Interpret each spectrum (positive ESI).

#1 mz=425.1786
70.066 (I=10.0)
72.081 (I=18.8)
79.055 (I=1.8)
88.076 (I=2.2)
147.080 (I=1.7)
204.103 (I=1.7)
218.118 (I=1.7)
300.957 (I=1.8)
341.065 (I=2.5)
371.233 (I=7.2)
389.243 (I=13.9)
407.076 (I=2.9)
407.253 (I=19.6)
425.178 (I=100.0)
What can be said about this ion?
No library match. No confident formula. Low-mass fragments fit 88.076 C4H10NO+, 79.055 C6H7+, 72.081 C4H10N+, 70.066 C4H8N+. Commonly read as 70.066 (proline immonium), though other structures fit. The spectrum may be mixed. It comes off at 314 s. Collision energy 40.

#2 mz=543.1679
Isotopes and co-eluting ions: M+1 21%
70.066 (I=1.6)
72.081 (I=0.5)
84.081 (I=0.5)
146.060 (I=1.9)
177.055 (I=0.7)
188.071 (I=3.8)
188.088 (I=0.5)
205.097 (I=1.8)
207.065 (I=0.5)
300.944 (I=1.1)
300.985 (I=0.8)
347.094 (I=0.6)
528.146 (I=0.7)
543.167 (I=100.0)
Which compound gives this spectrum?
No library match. No confident formula. Low-mass fragments fit 84.081 C5H10N+, 72.081 C4H10N+, 70.066 C4H8N+. Commonly read as 70.066 (proline immonium), though other structures fit. It comes off at 315 s. Collision energy 40.

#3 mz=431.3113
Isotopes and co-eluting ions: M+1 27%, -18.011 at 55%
70.066 (I=49.5) [C4H8N+]
72.081 (I=62.4) [C4H10N+]
81.070 (I=14.2) [C6H9+]
98.976 (I=19.0)
110.976 (I=16.8)
219.017 (I=17.3)
227.078 (I=17.3) [C10H13NO5+•]
237.028 (I=14.2)
300.968 (I=13.7)
377.280 (I=34.3) [C22H37N2O3+ loss of 3 H2O]
395.290 (I=39.2) [C22H39N2O4+ loss of 2 H2O]
403.091 (I=20.5)
413.300 (I=52.8)
431.312 (I=100.0) [C22H43N2O6+ (precursor)]
Annotation?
Tentative composition C22H43N2O6+. The call may need more than this one scan. Estimated probability 0.54. It comes off at 316 s. Collision energy 40.
Ranked candidates for C22H42N2O6 [M+H]+: N-3-hydroxy-13-methyl-hexadecanoyl glycyl-serine, CC(C)CCCCCCCCCCCC(O)CC(=O)NCC(=O)NC(CO)C(=O)O: 15%; none of these: 85%

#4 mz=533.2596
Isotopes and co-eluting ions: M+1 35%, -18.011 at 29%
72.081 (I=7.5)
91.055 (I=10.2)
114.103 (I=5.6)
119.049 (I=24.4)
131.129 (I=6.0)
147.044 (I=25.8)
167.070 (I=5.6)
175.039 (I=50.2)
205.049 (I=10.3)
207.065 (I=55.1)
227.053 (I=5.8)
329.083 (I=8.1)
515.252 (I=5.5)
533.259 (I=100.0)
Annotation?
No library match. Candidate ion formulas, none certain: C26H37N4O8+, score 0.09. Low-mass fragments fit 131.129 C5H15N4+, 114.103 C5H12N3+, 91.055 C7H7+, 72.081 C4H10N+. Commonly read as 91.055 (benzyl or tropylium), though other structures fit. It comes off at 316 s. Collision energy 40.

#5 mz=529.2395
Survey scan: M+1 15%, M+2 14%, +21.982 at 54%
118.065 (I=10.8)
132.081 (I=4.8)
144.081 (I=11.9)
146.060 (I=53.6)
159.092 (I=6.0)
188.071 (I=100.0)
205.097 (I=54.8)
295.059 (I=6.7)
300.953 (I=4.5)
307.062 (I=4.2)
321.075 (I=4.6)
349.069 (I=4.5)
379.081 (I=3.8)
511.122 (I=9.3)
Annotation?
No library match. No confident formula. Low-mass fragments fit 159.092 C10H11N2+, 144.081 C10H10N+, 118.065 C8H8N+. It comes off at 316 s. Collision energy 40.

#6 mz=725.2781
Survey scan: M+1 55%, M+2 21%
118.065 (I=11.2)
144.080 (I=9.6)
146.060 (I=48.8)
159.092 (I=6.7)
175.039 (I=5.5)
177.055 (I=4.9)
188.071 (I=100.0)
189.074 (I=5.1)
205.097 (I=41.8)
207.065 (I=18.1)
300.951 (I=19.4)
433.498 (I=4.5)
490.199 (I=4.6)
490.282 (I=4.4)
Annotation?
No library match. No confident formula. Low-mass fragments fit 159.092 C10H11N2+, 118.065 C8H8N+. It comes off at 316 s. Collision energy 40.

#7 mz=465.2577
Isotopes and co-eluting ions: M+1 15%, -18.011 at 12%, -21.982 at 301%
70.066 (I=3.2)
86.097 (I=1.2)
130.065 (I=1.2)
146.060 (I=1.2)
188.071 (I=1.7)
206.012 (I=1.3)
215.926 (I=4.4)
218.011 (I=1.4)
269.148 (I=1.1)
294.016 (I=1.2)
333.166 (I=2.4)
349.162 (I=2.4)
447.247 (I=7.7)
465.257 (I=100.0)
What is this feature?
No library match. No confident formula. Low-mass fragments fit 86.097 C5H12N+, 70.066 C4H8N+. Commonly read as 86.097 (leucine or isoleucine immonium), 70.066 (proline immonium), though other structures fit. It comes off at 317 s. Collision energy 40.

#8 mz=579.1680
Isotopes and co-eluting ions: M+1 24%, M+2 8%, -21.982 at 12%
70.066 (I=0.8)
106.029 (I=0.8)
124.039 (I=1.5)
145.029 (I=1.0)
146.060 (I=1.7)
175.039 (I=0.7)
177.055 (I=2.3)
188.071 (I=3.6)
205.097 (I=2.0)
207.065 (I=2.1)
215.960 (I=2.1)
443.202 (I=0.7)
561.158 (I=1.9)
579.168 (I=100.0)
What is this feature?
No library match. No confident formula. Losses from the precursor: H2O to 561.158. Low-mass fragments fit 70.066 C4H8N+. Commonly read as 70.066 (proline immonium), though other structures fit. It comes off at 317 s. Collision energy 40.

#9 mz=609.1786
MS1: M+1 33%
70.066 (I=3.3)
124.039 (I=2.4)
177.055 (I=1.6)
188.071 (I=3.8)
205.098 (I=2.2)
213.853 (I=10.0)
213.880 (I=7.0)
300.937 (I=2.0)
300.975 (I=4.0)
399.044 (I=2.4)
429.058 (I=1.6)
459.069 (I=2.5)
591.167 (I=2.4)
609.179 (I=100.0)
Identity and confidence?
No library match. No confident formula. Low-mass fragments fit 124.039 C6H6NO2+, 70.066 C4H8N+. Commonly read as 70.066 (proline immonium), though other structures fit. It comes off at 317 s. Collision energy 40.

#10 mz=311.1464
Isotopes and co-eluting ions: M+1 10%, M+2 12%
70.066 (I=2.1) [C4H8N+]
72.081 (I=1.7) [C4H10N+]
137.060 (I=3.4) [C8H9O2+ loss of C4H10N6O2]
175.040 (I=1.4)
197.082 (I=2.3)
206.058 (I=1.7)
207.066 (I=1.6)
219.081 (I=1.4)
221.081 (I=2.4)
279.099 (I=2.7)
293.138 (I=2.1)
293.186 (I=1.8)
300.961 (I=2.4)
311.147 (I=100.0) [C12H19N6O4+ (precursor)]
Which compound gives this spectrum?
Tentative composition C12H19N6O4+. The call may need more than this one scan. Estimated probability 0.74. It comes off at 317 s. Collision energy 40.
Ranked candidates for C6H9N3O2 [2M+H]+: histidine, NC(Cc1c[nH]cn1)C(=O)O: 30%; none of these: 70%

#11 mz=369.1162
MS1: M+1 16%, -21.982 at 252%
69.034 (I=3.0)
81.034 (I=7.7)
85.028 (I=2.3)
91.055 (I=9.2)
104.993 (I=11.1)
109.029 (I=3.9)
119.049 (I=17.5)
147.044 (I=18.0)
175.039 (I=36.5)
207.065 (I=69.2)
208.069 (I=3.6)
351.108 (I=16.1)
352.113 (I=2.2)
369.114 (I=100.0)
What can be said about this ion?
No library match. No confident formula. Losses from the precursor: H2O to 351.108. Low-mass fragments fit 109.029 C6H5O2+, 91.055 C7H7+, 81.034 C5H5O+. It comes off at 318 s. Collision energy 40.

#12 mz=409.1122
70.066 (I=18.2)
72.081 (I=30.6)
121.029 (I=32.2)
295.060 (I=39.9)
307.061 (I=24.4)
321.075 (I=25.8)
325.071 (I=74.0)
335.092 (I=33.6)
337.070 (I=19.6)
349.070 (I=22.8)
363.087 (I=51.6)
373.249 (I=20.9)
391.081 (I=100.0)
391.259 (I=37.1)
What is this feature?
Reads as metal adduct ion. Estimated probability 0.58. The spectrum may be mixed. It comes off at 319 s. Collision energy 40.

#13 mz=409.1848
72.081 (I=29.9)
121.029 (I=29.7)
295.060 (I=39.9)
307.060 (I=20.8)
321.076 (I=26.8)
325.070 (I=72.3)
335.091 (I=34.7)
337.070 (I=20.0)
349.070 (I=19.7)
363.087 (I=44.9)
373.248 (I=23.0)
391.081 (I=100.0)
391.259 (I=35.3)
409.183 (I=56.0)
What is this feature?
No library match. No confident formula. Low-mass fragments fit 72.081 C4H10N+. The spectrum may be mixed. It comes off at 319 s. Collision energy 40.

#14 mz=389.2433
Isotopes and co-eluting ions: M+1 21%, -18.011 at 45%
70.066 (I=49.1) [C4H8N+]
72.081 (I=44.0) [C4H10N+]
79.055 (I=9.9) [C6H7+]
81.070 (I=11.3) [C6H9+]
86.060 (I=10.2) [C4H8NO+]
86.097 (I=11.0) [C5H12N+]
91.054 (I=6.9) [C7H7+]
105.070 (I=8.9) [C8H9+]
178.050 (I=15.5) [C9H8NO3+]
181.050 (I=7.0) [C9H9O4+]
353.220 (I=11.0)
371.232 (I=36.4)
372.221 (I=7.3)
389.242 (I=100.0) [C22H33N2O4+ (precursor)]
Best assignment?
Tentative composition C22H33N2O4+. Estimated probability 0.63. It comes off at 319 s. Collision energy 40.

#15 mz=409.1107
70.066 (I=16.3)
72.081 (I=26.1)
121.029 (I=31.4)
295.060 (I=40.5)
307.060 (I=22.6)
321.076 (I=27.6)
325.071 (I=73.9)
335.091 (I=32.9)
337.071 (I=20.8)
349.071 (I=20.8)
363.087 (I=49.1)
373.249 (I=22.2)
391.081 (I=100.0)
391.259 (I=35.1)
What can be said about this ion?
Reads as metal adduct ion. Estimated probability 0.58. The spectrum may be mixed. It comes off at 319 s. Collision energy 40.

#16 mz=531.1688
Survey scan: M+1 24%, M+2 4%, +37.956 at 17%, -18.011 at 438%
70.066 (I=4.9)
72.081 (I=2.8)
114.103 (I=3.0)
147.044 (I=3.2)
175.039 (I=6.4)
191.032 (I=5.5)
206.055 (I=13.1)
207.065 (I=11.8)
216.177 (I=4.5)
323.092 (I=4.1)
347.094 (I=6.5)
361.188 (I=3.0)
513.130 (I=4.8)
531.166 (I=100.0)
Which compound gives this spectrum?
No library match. No confident formula. Losses from the precursor: C12H20O10 to 207.065. Low-mass fragments fit 114.103 C5H12N3+, 72.081 C4H10N+, 70.066 C4H8N+. Commonly read as 70.066 (proline immonium), though other structures fit. It comes off at 320 s. Collision energy 40.

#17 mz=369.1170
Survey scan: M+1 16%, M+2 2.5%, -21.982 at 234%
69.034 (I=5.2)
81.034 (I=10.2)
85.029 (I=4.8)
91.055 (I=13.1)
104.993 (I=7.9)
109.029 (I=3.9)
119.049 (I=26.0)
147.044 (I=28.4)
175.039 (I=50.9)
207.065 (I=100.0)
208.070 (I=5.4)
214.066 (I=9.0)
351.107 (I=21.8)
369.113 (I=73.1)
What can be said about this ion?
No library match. Candidate ion formulas, none certain: C16H18N4NaO5+, score 0.22. Losses from the precursor: H2O to 351.107, C6H10O5 to 207.065. Low-mass fragments fit 91.055 C7H7+, 81.034 C5H5O+, 69.034 C4H5O+. It comes off at 320 s. Collision energy 40.

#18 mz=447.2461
70.066 (I=11.9) [C4H8N+]
72.081 (I=3.6) [C4H10N+]
81.070 (I=2.3) [C6H9+]
124.040 (I=2.3) [C6H6NO2+]
215.857 (I=3.3)
271.115 (I=4.7) [C11H20NaO6+ loss of C11H16N2]
315.157 (I=2.2)
347.094 (I=2.2)
375.266 (I=1.8)
393.274 (I=4.3)
411.285 (I=6.4)
429.235 (I=3.9)
429.297 (I=9.1)
447.247 (I=100.0) [C22H36N2NaO6+ (precursor)]
Identity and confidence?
Likely formula C22H36N2O6 ([M+Na]+, ion C22H36N2NaO6+). Another ion of the same compound would help confirm this. Estimated probability 0.85. The spectrum may be mixed. It comes off at 320 s. Collision energy 40.

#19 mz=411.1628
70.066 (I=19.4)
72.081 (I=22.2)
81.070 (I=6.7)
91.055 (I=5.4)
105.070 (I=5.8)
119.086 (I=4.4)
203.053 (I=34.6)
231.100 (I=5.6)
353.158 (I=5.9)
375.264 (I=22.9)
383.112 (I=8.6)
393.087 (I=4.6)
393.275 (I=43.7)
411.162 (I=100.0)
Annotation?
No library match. No confident formula. Low-mass fragments fit 119.086 C9H11+, 105.070 C8H9+, 91.055 C7H7+, 81.070 C6H9+, 72.081 C4H10N+, 70.066 C4H8N+. Commonly read as 70.066 (proline immonium), though other structures fit. The spectrum may be mixed. It comes off at 320 s. Collision energy 40.

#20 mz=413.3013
70.066 (I=19.9) [C4H8N+]
72.081 (I=52.9) [C4H10N+]
79.055 (I=8.0) [C6H7+]
81.070 (I=12.1) [C6H9+]
89.108 (I=10.5) [C4H13N2+]
91.055 (I=8.8) [C7H7+]
93.070 (I=8.0) [C7H9+]
203.053 (I=63.0)
216.823 (I=10.4)
233.114 (I=17.4) [C9H17N2O5+ loss of C13H24]
359.267 (I=7.9)
377.280 (I=22.8) [C22H37N2O3+ loss of 2 H2O]
395.290 (I=40.2) [C22H39N2O4+ loss of H2O]
413.303 (I=100.0) [C22H41N2O5+ (precursor)]
What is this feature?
Likely formula C22H40N2O5 ([M+H]+, ion C22H41N2O5+). A better scan would help confirm this. Estimated probability 0.87. The spectrum may be mixed. It comes off at 320 s. Collision energy 40.
Ranked candidates for C22H40N2O5 [M+H]+: CCCCCC(O)C=CC1OC(O)CC(O)C1CC=CCC(=O)NCCCCN (in silico): 12%; none of these: 88%

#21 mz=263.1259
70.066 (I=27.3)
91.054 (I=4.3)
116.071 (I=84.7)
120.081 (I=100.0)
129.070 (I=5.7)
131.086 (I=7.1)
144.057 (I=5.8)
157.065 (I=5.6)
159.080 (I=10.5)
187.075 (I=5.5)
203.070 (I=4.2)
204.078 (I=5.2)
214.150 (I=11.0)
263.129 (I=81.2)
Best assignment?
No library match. No confident formula. Low-mass fragments fit 131.086 C10H11+, 129.070 C10H9+, 120.081 C8H10N+, 116.071 C5H10NO2+, 70.066 C4H8N+. Commonly read as 120.081 (phenylalanine immonium), 70.066 (proline immonium), though other structures fit. The spectrum may be mixed. It comes off at 320 s. Collision energy 40.

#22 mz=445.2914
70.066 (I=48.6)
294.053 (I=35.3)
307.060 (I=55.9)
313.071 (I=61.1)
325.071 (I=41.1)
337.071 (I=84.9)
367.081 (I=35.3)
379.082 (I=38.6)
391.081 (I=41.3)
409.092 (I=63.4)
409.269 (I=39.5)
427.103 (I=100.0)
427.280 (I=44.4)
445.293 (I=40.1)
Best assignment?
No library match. No confident formula. Low-mass fragments fit 70.066 C4H8N+. Commonly read as 70.066 (proline immonium), though other structures fit. The spectrum may be mixed. It comes off at 321 s. Collision energy 40.

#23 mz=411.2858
70.066 (I=34.2) [C4H8N+]
72.081 (I=51.6) [C4H10N+]
79.055 (I=11.8) [C6H7+]
81.070 (I=12.0) [C6H9+]
91.055 (I=10.4) [C7H7+]
93.070 (I=10.1) [C7H9+]
119.085 (I=10.2) [C9H11+]
147.081 (I=10.1) [C10H11O+]
203.053 (I=45.9)
375.264 (I=68.3) [C22H35N2O3+ loss of 2 H2O]
383.112 (I=10.5)
393.274 (I=100.0) [C22H37N2O4+ loss of H2O]
394.280 (I=11.8)
411.285 (I=87.3) [C22H39N2O5+ (precursor)]
Annotation?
Likely formula C22H38N2O5 ([M+H]+, ion C22H39N2O5+). A better scan would help confirm this. Estimated probability 0.87. The spectrum may be mixed. It comes off at 321 s. Collision energy 40.

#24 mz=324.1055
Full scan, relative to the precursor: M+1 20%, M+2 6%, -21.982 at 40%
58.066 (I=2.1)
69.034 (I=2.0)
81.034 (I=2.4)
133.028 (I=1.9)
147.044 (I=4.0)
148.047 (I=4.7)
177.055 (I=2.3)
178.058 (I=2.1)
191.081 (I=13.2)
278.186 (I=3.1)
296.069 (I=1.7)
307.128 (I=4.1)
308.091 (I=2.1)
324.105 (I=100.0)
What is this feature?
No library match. No confident formula. Low-mass fragments fit 81.034 C5H5O+, 69.034 C4H5O+, 58.066 C3H8N+. It comes off at 321 s. Collision energy 40.

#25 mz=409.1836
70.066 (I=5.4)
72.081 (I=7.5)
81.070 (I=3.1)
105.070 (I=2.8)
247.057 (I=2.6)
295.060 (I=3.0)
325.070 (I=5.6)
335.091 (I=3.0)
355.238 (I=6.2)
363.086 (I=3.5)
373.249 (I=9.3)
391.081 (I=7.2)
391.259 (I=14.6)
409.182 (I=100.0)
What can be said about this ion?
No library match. No confident formula. Low-mass fragments fit 105.070 C8H9+, 81.070 C6H9+, 72.081 C4H10N+, 70.066 C4H8N+. Commonly read as 70.066 (proline immonium), though other structures fit. The spectrum may be mixed. It comes off at 322 s. Collision energy 40.

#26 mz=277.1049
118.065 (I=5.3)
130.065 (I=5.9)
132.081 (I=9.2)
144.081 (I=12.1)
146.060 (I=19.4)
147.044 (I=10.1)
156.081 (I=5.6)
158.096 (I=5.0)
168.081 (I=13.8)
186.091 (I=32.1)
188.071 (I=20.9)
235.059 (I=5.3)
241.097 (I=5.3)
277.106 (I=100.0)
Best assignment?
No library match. No confident formula. Low-mass fragments fit 156.081 C11H10N+, 144.081 C10H10N+, 132.081 C9H10N+, 130.065 C9H8N+, 118.065 C8H8N+. Commonly read as 130.065 (indole methylene), though other structures fit. The spectrum may be mixed. It comes off at 323 s. Collision energy 40.

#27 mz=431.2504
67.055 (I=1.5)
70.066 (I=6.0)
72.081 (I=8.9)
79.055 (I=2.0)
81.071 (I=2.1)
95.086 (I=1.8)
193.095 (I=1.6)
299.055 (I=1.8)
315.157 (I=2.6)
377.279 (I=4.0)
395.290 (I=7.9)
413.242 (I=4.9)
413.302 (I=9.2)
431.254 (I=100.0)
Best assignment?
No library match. No confident formula. Losses from the precursor: H2O to 413.242. Low-mass fragments fit 95.086 C7H11+, 81.071 C6H9+, 79.055 C6H7+, 72.081 C4H10N+, 70.066 C4H8N+, 67.055 C5H7+. Commonly read as 70.066 (proline immonium), though other structures fit. The spectrum may be mixed. It comes off at 323 s. Collision energy 40.

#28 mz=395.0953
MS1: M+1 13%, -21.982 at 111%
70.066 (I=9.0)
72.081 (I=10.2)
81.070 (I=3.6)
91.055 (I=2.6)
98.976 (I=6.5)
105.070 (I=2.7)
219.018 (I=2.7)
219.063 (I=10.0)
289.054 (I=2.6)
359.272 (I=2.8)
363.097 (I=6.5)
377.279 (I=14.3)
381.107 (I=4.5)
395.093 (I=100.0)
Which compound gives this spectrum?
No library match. No confident formula. Losses from the precursor: C6H8O6 to 219.063. Low-mass fragments fit 105.070 C8H9+, 91.055 C7H7+, 81.070 C6H9+, 72.081 C4H10N+, 70.066 C4H8N+. Commonly read as 91.055 (benzyl or tropylium), 70.066 (proline immonium), though other structures fit. It comes off at 323 s. Collision energy 40.

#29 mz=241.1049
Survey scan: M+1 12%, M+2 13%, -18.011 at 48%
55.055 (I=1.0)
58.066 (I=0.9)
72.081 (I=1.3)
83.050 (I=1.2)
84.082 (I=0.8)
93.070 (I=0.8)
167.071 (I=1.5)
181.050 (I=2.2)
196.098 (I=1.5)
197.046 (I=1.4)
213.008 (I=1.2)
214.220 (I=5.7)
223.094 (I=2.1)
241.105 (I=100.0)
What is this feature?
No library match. No confident formula. Losses from the precursor: H2O to 223.094. Low-mass fragments fit 167.071 C9H11O3+, 84.082 C5H10N+, 83.050 C5H7O+, 72.081 C4H10N+. It comes off at 324 s. Collision energy 40.

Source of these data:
Organism: Triticum aestivum
Acquired on: Thermo Q Exactive HF-X Orbitrap
Extract: 80% methanol
Method: positive polarity, C18
Strain: Zhoumai 22
Material: grain
Sample: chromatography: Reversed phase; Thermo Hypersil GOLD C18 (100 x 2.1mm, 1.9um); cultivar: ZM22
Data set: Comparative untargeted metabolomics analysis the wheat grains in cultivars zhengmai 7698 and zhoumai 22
